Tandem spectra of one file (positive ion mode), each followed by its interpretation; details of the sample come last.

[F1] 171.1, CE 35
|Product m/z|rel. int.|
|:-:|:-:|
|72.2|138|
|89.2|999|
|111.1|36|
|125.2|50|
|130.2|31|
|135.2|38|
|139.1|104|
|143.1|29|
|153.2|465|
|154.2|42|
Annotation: Ion formula probably C7H11N2O3+. This spectrum alone may not be enough to confirm it. It comes off at 10.9 min.

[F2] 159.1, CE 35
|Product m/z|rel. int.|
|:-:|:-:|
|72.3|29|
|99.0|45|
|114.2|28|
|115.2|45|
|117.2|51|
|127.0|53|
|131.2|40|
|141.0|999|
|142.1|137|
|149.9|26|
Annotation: Ion formula probably C7H15N2O2+. This spectrum alone may not be enough to confirm it. It comes off at 7.2 min.

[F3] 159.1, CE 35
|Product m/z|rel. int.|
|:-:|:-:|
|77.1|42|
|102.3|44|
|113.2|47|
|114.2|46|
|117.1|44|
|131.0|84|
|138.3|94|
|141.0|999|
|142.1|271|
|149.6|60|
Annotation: Ion formula probably C7H15N2O2+. This spectrum alone may not be enough to confirm it. It comes off at 7.4 min.

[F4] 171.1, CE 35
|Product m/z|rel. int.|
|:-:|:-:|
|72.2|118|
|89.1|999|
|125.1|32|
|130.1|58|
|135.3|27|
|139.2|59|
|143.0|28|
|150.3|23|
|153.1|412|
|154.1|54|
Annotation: Ion formula probably C7H11N2O3+. This spectrum alone may not be enough to confirm it. It comes off at 11.0 min.

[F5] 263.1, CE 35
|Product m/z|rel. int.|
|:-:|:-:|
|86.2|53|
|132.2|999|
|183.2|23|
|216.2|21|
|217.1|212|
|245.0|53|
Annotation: Ion formula probably C11H23N2O3S+. This spectrum alone may not be enough to confirm it. It comes off at 12.4 min.

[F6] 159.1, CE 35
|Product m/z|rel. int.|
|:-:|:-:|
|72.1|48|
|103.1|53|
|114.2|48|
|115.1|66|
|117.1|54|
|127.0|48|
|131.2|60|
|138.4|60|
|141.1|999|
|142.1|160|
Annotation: Ion formula probably C7H15N2O2+. This spectrum alone may not be enough to confirm it. It comes off at 7.4 min.

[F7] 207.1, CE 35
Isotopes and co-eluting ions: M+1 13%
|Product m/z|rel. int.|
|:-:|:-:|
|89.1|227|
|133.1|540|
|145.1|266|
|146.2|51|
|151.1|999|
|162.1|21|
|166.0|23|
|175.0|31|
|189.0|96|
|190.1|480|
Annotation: Ion formula probably C11H15N2O2+. This spectrum alone may not be enough to confirm it. It comes off at 14.6 min.

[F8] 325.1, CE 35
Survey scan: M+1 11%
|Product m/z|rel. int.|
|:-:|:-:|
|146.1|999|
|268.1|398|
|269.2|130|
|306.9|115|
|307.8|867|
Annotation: Ion formula probably C15H21N2O6+. This spectrum alone may not be enough to confirm it. It comes off at 13.7 min.

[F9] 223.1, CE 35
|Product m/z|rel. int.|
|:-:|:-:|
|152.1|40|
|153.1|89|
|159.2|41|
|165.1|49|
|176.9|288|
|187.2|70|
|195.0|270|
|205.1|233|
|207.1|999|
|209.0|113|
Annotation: Ion formula probably C11H15N2O3+. This spectrum alone may not be enough to confirm it. The spectrum may be mixed. It comes off at 12.2 min.

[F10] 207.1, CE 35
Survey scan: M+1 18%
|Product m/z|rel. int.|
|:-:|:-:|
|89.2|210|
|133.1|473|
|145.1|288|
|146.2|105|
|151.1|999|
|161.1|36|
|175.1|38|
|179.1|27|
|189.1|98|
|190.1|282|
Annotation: Ion formula probably C11H15N2O2+. This spectrum alone may not be enough to confirm it. It comes off at 14.6 min.

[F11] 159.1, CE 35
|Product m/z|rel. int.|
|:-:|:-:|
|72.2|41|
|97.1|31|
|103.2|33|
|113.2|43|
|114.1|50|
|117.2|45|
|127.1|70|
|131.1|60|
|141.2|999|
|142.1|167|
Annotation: Ion formula probably C7H15N2O2+. This spectrum alone may not be enough to confirm it. It comes off at 7.3 min.

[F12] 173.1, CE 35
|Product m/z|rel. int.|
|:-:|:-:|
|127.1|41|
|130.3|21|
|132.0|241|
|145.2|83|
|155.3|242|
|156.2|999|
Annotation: Ion formula probably C8H17N2O2+. This spectrum alone may not be enough to confirm it. It comes off at 11.5 min.

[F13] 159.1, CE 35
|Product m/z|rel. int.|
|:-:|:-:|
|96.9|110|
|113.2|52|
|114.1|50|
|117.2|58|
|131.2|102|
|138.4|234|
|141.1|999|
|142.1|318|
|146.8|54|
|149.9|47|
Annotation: Ion formula probably C7H15N2O2+. This spectrum alone may not be enough to confirm it. It comes off at 8.5 min.

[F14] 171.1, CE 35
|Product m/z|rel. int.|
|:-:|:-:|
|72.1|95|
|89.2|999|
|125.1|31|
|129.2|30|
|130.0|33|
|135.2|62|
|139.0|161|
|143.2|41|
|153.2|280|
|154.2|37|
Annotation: Ion formula probably C7H11N2O3+. This spectrum alone may not be enough to confirm it. It comes off at 9.4 min.

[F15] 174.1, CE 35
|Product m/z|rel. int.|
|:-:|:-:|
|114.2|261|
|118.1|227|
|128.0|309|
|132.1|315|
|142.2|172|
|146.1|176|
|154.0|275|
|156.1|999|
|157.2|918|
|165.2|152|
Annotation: Ion formula probably C9H20NS+. This spectrum alone may not be enough to confirm it. It comes off at 12.6 min.

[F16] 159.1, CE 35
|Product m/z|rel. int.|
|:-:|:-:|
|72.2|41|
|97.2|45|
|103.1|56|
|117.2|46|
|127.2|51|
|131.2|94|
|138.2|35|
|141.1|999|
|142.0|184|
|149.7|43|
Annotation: Ion formula probably C7H15N2O2+. This spectrum alone may not be enough to confirm it. It comes off at 7.3 min.

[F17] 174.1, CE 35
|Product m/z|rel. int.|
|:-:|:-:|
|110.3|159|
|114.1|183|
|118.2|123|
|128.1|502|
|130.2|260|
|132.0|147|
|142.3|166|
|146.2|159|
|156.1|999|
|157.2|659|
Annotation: Ion formula probably C9H20NS+. This spectrum alone may not be enough to confirm it. It comes off at 12.1 min.

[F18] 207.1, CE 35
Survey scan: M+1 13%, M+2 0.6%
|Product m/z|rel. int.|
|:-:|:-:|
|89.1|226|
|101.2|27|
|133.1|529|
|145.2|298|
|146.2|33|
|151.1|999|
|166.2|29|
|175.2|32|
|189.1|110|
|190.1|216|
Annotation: Ion formula probably C11H15N2O2+. This spectrum alone may not be enough to confirm it. It comes off at 14.7 min.

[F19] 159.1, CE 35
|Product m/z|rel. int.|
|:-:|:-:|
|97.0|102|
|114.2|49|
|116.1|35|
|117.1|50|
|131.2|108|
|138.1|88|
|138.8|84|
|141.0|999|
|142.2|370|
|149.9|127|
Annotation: Ion formula probably C7H15N2O2+. This spectrum alone may not be enough to confirm it. It comes off at 8.5 min.

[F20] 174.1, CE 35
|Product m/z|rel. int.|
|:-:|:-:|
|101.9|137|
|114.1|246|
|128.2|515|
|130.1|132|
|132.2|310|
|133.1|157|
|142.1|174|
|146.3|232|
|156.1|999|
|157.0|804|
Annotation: Ion formula probably C9H20NS+. This spectrum alone may not be enough to confirm it. It comes off at 12.1 min.

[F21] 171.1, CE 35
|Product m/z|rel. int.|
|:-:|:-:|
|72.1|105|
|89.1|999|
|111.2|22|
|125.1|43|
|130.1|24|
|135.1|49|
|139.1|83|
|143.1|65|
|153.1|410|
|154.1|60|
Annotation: Ion formula probably C7H11N2O3+. This spectrum alone may not be enough to confirm it. It comes off at 11.0 min.

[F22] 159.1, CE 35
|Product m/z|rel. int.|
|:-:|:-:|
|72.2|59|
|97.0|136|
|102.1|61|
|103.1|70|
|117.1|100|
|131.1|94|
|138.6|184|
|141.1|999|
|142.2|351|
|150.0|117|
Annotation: Ion formula probably C7H15N2O2+. This spectrum alone may not be enough to confirm it. It comes off at 8.6 min.

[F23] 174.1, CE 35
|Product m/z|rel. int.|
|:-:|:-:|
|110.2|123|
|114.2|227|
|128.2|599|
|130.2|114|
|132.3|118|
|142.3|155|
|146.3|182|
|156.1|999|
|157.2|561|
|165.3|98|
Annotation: Ion formula probably C9H20NS+. This spectrum alone may not be enough to confirm it. It comes off at 12.1 min.

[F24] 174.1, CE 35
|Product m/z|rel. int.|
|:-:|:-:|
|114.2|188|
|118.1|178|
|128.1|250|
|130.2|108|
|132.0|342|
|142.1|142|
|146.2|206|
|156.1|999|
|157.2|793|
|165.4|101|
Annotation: Ion formula probably C9H20NS+. This spectrum alone may not be enough to confirm it. The spectrum may be mixed. It comes off at 12.0 min.

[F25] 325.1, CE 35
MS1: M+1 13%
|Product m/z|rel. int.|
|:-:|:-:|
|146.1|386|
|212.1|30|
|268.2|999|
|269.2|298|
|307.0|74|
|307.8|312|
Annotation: Ion formula probably C15H21N2O6+. This spectrum alone may not be enough to confirm it. It comes off at 13.7 min.

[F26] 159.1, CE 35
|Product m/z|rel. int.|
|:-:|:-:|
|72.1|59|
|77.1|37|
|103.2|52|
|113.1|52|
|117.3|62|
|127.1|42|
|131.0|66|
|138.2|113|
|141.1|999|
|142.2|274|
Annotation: Ion formula probably C7H15N2O2+. This spectrum alone may not be enough to confirm it. It comes off at 7.4 min.

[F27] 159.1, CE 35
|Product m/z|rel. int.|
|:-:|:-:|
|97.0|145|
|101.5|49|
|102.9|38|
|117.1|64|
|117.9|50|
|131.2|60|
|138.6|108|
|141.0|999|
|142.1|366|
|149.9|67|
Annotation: Ion formula probably C7H15N2O2+. This spectrum alone may not be enough to confirm it. It comes off at 8.6 min.

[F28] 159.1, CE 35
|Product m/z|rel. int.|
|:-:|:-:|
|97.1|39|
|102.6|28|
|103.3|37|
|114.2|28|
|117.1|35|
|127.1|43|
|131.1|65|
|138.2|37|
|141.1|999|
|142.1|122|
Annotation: Ion formula probably C7H15N2O2+. This spectrum alone may not be enough to confirm it. It comes off at 7.3 min.

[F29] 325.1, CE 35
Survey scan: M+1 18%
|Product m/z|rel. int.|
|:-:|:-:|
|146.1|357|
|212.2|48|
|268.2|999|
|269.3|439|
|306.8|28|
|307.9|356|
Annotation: Ion formula probably C15H21N2O6+. This spectrum alone may not be enough to confirm it. It comes off at 13.5 min.

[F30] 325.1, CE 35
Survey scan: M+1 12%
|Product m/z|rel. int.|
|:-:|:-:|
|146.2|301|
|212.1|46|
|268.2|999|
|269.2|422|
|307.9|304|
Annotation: Ion formula probably C15H21N2O6+. This spectrum alone may not be enough to confirm it. It comes off at 13.6 min.

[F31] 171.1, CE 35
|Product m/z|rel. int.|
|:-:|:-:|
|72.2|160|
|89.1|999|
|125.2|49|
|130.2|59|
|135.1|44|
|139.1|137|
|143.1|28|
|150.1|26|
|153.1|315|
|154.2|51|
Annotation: Ion formula probably C7H11N2O3+. This spectrum alone may not be enough to confirm it. It comes off at 9.2 min.

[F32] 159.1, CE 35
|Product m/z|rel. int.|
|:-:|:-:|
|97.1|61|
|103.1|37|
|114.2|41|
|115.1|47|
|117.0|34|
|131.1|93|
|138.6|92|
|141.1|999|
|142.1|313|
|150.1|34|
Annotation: Ion formula probably C7H15N2O2+. This spectrum alone may not be enough to confirm it. It comes off at 8.3 min.

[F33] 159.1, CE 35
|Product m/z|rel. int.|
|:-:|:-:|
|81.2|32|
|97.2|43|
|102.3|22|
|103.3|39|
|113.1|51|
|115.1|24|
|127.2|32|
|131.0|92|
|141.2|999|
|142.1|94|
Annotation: Ion formula probably C7H15N2O2+. This spectrum alone may not be enough to confirm it. It comes off at 7.2 min.

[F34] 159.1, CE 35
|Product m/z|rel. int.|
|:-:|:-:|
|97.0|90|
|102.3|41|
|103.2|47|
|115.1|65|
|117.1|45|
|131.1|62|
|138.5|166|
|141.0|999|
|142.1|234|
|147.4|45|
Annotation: Ion formula probably C7H15N2O2+. This spectrum alone may not be enough to confirm it. It comes off at 8.5 min.

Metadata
Study organism: Brassica oleracea var. capitata
Instrument: LTQ-FT (Thermo Fisher Scientific)
Sample metadata: tissue: leaf; organism: Brassica oleracea var. capitata; treatment: 6t compost; cultivar: YR Seisyun
Study: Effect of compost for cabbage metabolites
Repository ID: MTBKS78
